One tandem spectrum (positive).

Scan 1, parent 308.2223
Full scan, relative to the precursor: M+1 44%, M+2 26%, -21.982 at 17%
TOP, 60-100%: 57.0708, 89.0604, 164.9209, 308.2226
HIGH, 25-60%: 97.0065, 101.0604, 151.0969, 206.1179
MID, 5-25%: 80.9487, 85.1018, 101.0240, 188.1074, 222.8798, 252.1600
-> Tentative composition C18H30NO3+. The call may need more than this one scan. Retention 155 s. Collision energy 27.5.
Assigned peaks: 57.0708 C4H9+; 85.1018 C6H13+; 101.0240 C4H5O3+; 101.0604 C5H9O2+; 206.1179 C12H16NO2+; 252.1600 C14H22NO3+; 308.2226 C18H30NO3+ (precursor)

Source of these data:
Species: Homo sapiens
MS platform: Thermo Q Exactive Orbitrap
Study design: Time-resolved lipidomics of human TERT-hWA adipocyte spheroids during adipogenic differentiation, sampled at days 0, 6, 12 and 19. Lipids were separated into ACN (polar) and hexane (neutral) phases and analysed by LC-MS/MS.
Extract: hexane phase
Time: day 12
Treatment: adipogenic differentiation cocktail
Material: Adipocyte spheroids
Strain: TERT-hWA
Method: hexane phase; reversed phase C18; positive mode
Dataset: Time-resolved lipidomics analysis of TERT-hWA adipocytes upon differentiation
